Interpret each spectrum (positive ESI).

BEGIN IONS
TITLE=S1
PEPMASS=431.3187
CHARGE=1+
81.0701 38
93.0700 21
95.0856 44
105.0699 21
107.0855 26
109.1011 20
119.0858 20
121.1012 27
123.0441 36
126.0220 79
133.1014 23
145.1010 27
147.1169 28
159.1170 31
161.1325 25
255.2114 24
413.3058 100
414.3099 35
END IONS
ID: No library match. Formula: undetermined. Low-mass fragments fit 161.1325 C12H17+, 159.1170 C12H15+, 147.1169 C11H15+, 145.1010 C11H13+, 119.0858 C9H11+, 109.1011 C8H13+, 107.0855 C8H11+, 105.0699 C8H9+, 95.0856 C7H11+, 93.0700 C7H9+, 81.0701 C6H9+. It comes off at 4.0 min.

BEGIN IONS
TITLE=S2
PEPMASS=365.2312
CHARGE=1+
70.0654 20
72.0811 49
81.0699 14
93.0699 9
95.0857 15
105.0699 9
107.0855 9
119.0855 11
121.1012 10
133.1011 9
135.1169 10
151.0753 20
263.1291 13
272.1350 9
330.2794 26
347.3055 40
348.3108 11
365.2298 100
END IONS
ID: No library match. Formula: undetermined. Low-mass fragments fit 135.1169 C10H15+, 119.0855 C9H11+, 107.0855 C8H11+, 105.0699 C8H9+, 95.0857 C7H11+, 93.0699 C7H9+, 81.0699 C6H9+, 72.0811 C4H10N+, 70.0654 C4H8N+. It comes off at 4.1 min.

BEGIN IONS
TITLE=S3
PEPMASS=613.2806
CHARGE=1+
86.0965 12 C5H12N+
107.0855 10 C8H11+
126.0219 41 C2H8NO3S+
140.0680 13
159.1168 9 C12H15+
208.0637 14 C7H14NO4S+
209.1328 17
213.1640 8 C16H21+
227.1435 11 C16H19O+
319.2431 22
337.2532 40
338.2551 13
462.2666 100 C22H40NO9+
463.2701 35
480.2789 37
481.2806 15
498.2897 18 C23H48NO6S2+
591.2805 10
END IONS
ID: Tentatively 3-Sulfocholyltaurine, CC(CCC(=O)NCCS(=O)(=O)O)C1CCC2C3C(O)CC4CC(OS(=O)(=O)O)CCC4(C)C3CC(O)C12C or a related isomer (C26H45NO10S2, [M+NH4]+). Class: Steroids and steroid derivatives. It comes off at 4.1 min.
Structure candidates for C26H45NO10S2 [M+NH4]+, most likely first: 3-Sulfocholyltaurine, CC(CCC(=O)NCCS(=O)(=O)O)C1CCC2C3C(O)CC4CC(OS(=O)(=O)O)CCC4(C)C3CC(O)C12C: 28%; CC(CCC(=O)NCCS(=O)(=O)O)C1CCC2C3C(OS(=O)(=O)O)CC4CC(O)CCC4(C)C3CC(O)C12C: 14%; CC(CCC(=O)NCCS(=O)(=O)O)C1CCC2C3C(O)CC4CC(O)CCC4(C)C3CC(OS(=O)(=O)O)C12C (in silico): 3%; other: 55%

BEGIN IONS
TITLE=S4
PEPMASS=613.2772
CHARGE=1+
95.0855 14 C7H11+
107.0853 8 C8H11+
126.0219 45 C2H8NO3S+
140.0683 18
159.1169 14 C12H15+
162.0552 16 C9H8NO2+
208.0627 14 C7H14NO4S+
209.1321 14
227.1436 13 C16H19O+
281.1281 22 C17H17N2O2+
319.2426 22
337.2526 47
338.2552 14
462.2669 100 C22H40NO9+
463.2695 38
480.2768 28
481.2832 8 C23H45O8S+
498.2885 16 C23H48NO6S2+
END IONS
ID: Tentatively 3-Sulfocholyltaurine, CC(CCC(=O)NCCS(=O)(=O)O)C1CCC2C3C(O)CC4CC(OS(=O)(=O)O)CCC4(C)C3CC(O)C12C or a related isomer (C26H45NO10S2, [M+NH4]+). Class: Steroids and steroid derivatives. It comes off at 4.3 min.
Structure candidates for C26H45NO10S2 [M+NH4]+, most likely first: 3-Sulfocholyltaurine, CC(CCC(=O)NCCS(=O)(=O)O)C1CCC2C3C(O)CC4CC(OS(=O)(=O)O)CCC4(C)C3CC(O)C12C: 28%; CC(CCC(=O)NCCS(=O)(=O)O)C1CCC2C3C(OS(=O)(=O)O)CC4CC(O)CCC4(C)C3CC(O)C12C: 14%; CC(CCC(=O)NCCS(=O)(=O)O)C1CCC2C3C(O)CC4CC(O)CCC4(C)C3CC(OS(=O)(=O)O)C12C (in silico): 3%; other: 55%

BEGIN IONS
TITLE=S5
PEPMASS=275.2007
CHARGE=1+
81.0700 15 C6H9+
91.0542 13 C7H7+
93.0699 16 C7H9+
95.0856 16 C7H11+
105.0701 28 C8H9+
107.0854 17 C8H11+
119.0853 27 C9H11+
121.1011 12
133.1011 35
145.1018 17 C11H13+
147.1170 32 C11H15+
149.0958 15 C10H13O+
159.1167 14 C12H15+
215.1196 12
224.1248 40
257.1896 15 C18H25O+ (H2O lost)
260.0371 35
275.2002 100 C18H27O2+ (precursor)
END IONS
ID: Ion formula C18H27O2+; adduct and structure open. It comes off at 4.4 min.

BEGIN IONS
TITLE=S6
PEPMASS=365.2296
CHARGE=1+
57.0704 2 C4H9+
67.0546 2 C5H7+
69.0702 2 C5H9+
72.0812 4
79.0546 1 C6H7+
81.0700 5 C6H9+
93.0698 2 C7H9+
95.0856 5 C7H11+
109.0648 1 C7H9O+
109.1010 4 C8H13+
119.0857 2 C9H11+
133.1012 1
135.1170 2 C10H15+
149.1324 1 C11H17+
165.0911 2 C10H13O2+
311.1874 1 C17H27O5+ (C4H6 lost)
348.2892 1
365.2296 100 C21H33O5+ (precursor)
END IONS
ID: Best ion formula, uncertain: C21H33O5+. A better scan would help confirm this. It comes off at 4.6 min.

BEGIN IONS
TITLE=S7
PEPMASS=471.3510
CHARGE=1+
81.0701 51 C6H9+
95.0855 98 C7H11+
107.0855 63 C8H11+
109.1012 74 C8H13+
119.0855 65 C9H11+
121.1012 75
133.1012 52
145.1012 56 C11H13+
147.1169 62 C11H15+
159.1170 68 C12H15+
161.1326 66 C12H17+
173.1327 61 C13H17+
175.1481 89 C13H19+
187.1482 65 C14H19+
201.1636 50 C15H21+
205.1589 100 C14H21O+
215.1798 49 C16H23+
453.3387 80
END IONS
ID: Best ion formula, uncertain: C24H47N4O5+. This spectrum alone may not be enough to confirm it. It comes off at 4.8 min.
Structure candidates for C24H46N4O5 [M+H]+, most likely first: NCCCCCCNC(=O)CCCCC(=O)NCCCCCCNC(=O)CCCCC(=O)O: 28%; other: 72%

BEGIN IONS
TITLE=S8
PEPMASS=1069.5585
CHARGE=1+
71.0495 22 C4H7O+
85.0286 71 C4H5O2+
95.0855 40 C7H11+
97.0284 31 C5H5O2+
109.1013 35 C8H13+
121.1013 21
127.0391 38 C6H7O3+
141.0179 48 C6H5O4+
145.0495 43 C6H9O4+
149.1329 21 C11H17+
161.1322 24 C12H17+
177.1633 31 C13H21+
189.1637 25 C14H21+
201.1635 25 C15H21+
203.1799 37 C15H23+
217.1952 24 C16H25+
423.3624 100 C30H47O+
424.3669 31
END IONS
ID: [M+H]+ of C54H84O21; probably Soyasaponin bg, CC1=C(O)C(=O)CC(OC2CC(C)(C)CC3C4=CCC5C6(C)CCC(OC7OC(C(=O)O)C(O)C(O)C7OC7OC(CO)C(O)C(O)C7OC7OC(C)C(O)C(O)C7O)C(C)(CO)C6CCC5(C)C4(C)CCC23C)O1 or a near isomer. It comes off at 4.8 min.
Structure candidates, most likely first: Soyasaponin bg, CC1=C(O)C(=O)CC(OC2CC(C)(C)CC3C4=CCC5C6(C)CCC(OC7OC(C(=O)O)C(O)C(O)C7OC7OC(CO)C(O)C(O)C7OC7OC(C)C(O)C(O)C7O)C(C)(CO)C6CCC5(C)C4(C)CCC23C)O1 as [M+H]+: 21%; Primulic acid, CC1OC(OC2C(OC3CCC4(C)C(CCC5(C)C4CC=C4C6CC(C)(C)CCC6(CO)C(O)CC45C)C3(C)C)OC(C(=O)O)C(OC3OC(COC4OC(CO)C(O)C(O)C4O)C(O)C(O)C3O)C2O)C(O)C(O)C1O as [M+H-2H2O]+: 3%; other: 76%

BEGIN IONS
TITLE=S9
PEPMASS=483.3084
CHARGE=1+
57.0704 7 C4H9+
67.0546 8 C5H7+
69.0451 45
69.0703 8 C5H9+
81.0700 13 C6H9+
95.0856 21 C7H11+
107.0853 8 C8H11+
109.1013 9 C8H13+
119.0857 13 C9H11+
121.1011 8
133.1013 7
149.0963 7 C10H13O+
159.1163 9 C12H15+
175.1482 7 C13H19+
187.1479 8 C14H19+
299.2577 50 C18H35O3+
465.2989 8 C28H42NaO4+ (H2O lost)
483.3070 100 C28H44NaO5+ (precursor)
END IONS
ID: C28H44NaO5+; most likely C28H44O5 as [M+Na]+. No structure assigned. A better scan would help confirm this. It comes off at 4.8 min.

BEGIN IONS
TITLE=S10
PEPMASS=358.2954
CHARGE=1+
67.0546 24 C5H7+
81.0701 35 C6H9+
83.0856 26 C6H11+
85.0286 100 C4H5O2+
86.0603 24
93.0699 24 C7H9+
95.0856 47 C7H11+
97.1012 23 C7H13+
104.0706 56
107.0856 37 C8H11+
109.1013 38 C8H13+
119.0856 25 C9H11+
121.1011 38
133.1010 22
135.1167 25 C10H15+
147.1174 28 C11H15+
293.2104 50
358.2959 63 C20H40NO4+ (precursor)
END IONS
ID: Best ion formula, uncertain: C20H40NO4+. It comes off at 4.9 min.

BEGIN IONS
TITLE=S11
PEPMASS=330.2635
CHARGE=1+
67.0546 48 C5H7+
69.0702 45 C5H9+
79.0544 32 C6H7+
81.0700 64 C6H9+
93.0699 54 C7H9+
95.0855 95 C7H11+
97.1012 32 C7H13+
99.0805 29 C6H11O+
107.0855 40 C8H11+
109.1012 37 C8H13+
113.0960 39 C7H13O+
121.1012 79
125.0961 32 C8H13O+
135.1167 29 C10H15+
139.1117 32 C9H15O+
147.1168 32 C11H15+
277.2158 100 C18H29O2+ (2 H2O + NH3 lost)
295.2259 64 C18H31O3+ (H2O + NH3 lost)
END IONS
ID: Tentatively CCCCCC1OC1CC1OC1CCCCCCCC(=O)O or a related isomer (C18H32O4, [M+NH4]+). It comes off at 5.0 min.
Structure candidates for C18H32O4 [M+NH4]+, most likely first: CCCCCC1OC1CC1OC1CCCCCCCC(=O)O: 41%; other: 59%

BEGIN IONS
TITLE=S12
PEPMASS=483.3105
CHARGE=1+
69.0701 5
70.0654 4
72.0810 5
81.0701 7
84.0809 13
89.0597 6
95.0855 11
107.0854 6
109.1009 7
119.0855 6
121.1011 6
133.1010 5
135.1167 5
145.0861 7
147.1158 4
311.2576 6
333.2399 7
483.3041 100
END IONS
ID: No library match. Formula: undetermined. Low-mass fragments fit 135.1167 C10H15+, 119.0855 C9H11+, 109.1009 C8H13+, 107.0854 C8H11+, 95.0855 C7H11+, 89.0597 C4H9O2+, 84.0809 C5H10N+, 81.0701 C6H9+, 72.0810 C4H10N+, 70.0654 C4H8N+, 69.0701 C5H9+. It comes off at 5.2 min.

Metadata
Source: Mus musculus
Instrument: Q Exactive
Study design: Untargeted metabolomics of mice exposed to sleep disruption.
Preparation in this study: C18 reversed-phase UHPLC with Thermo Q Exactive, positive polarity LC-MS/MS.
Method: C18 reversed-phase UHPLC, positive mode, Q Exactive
Treatment: sleep disruption (group not specified)
Strain: C57BL/6N
Project: ONR MouseStudy
